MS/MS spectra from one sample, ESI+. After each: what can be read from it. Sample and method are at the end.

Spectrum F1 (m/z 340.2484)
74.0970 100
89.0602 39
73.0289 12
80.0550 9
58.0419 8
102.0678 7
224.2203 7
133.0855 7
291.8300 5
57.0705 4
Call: Best ion formula, uncertain: C19H34NO4+. Confidence 0.87. Elutes at 4.5 min.
Peaks: 57.0705 C4H9+; 73.0289 C3H5O2+; 74.0970 C4H12N+

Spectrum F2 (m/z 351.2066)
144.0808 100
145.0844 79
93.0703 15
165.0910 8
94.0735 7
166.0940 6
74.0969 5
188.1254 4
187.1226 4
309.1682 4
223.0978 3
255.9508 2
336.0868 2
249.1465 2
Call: Best ion formula, uncertain: C22H27N2O2+. Confidence 0.73. Elutes at 4.5 min.
Peaks: 74.0969 C4H12N+; 93.0703 C7H9+; 144.0808 C10H10N+; 165.0910 C10H13O2+

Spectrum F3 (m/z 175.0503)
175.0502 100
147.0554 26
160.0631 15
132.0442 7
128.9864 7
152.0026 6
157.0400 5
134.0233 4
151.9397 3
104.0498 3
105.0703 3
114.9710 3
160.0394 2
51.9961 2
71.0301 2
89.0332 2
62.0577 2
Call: Tentatively Toluene diisocyanate, Cc1ccc(N=C=O)cc1N=C=O (C9H6N2O2, [M+H]+). Confidence 0.67. Elutes at 4.1 min.
Candidates for C9H6N2O2 [M+H]+, with the chance of each: Toluene diisocyanate, Cc1ccc(N=C=O)cc1N=C=O, p=67%; toluene 2,6-diisocyanate, Cc1c(N=C=O)cccc1N=C=O, p=23%; something else, p=10%
Peaks: 104.0498 C7H6N+ (C2HNO2 lost); 132.0442 C8H6NO+ (HNCO lost); 134.0233 C7H4NO2+ (C2H3N lost); 147.0554 C8H7N2O+ (CO lost); 157.0400 C9H5N2O+ (H2O lost); 175.0502 precursor

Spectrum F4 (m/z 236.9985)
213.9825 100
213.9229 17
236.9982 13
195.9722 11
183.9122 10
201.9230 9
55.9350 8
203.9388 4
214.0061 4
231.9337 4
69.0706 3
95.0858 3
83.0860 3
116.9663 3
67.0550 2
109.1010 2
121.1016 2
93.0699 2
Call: Reads as inorganic or metal-containing ion. Confidence 0.80. Elutes at 5.1 min.

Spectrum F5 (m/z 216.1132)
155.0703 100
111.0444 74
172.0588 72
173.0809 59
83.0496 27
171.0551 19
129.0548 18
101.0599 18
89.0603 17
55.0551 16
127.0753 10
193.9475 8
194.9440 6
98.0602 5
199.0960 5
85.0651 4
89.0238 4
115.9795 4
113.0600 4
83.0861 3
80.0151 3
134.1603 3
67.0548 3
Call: Precursor loses C2H7N to 171.0551. By mass alone: 171.0551 C10H7N2O+, 98.0602 C5H8NO+, 83.0496 C5H7O+. Elutes at 3.6 min.

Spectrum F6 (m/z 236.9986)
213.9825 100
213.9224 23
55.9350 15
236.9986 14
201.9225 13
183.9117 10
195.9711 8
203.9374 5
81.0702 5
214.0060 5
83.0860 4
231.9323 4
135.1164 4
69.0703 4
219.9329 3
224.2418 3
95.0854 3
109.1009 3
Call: Reads as inorganic or metal-containing ion. Confidence 0.80. Elutes at 5.6 min.

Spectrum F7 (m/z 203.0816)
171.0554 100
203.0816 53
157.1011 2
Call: Ion C11H11N2O2+, likely [M+H]+ of C11H10N2O2; structure open. Confidence 0.82. Elutes at 4.5 min.
Peaks: 171.0554 C10H7N2O+ (CH4O lost); 203.0816 precursor

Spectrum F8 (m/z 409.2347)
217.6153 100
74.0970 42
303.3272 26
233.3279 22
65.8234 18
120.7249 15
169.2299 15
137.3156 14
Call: The ion is C24H34NaO4+. This ion alone may not settle the call. Some main peaks are unassigned, so the spectrum may be mixed. Elutes at 8.0 min.

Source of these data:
Acquired on: Q Exactive HF
Preparation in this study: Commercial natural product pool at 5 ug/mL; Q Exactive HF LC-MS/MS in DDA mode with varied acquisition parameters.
Method: DDA, isotope exclusion off
Material: commercial natural products pool
Dose: 5 ug/mL
Data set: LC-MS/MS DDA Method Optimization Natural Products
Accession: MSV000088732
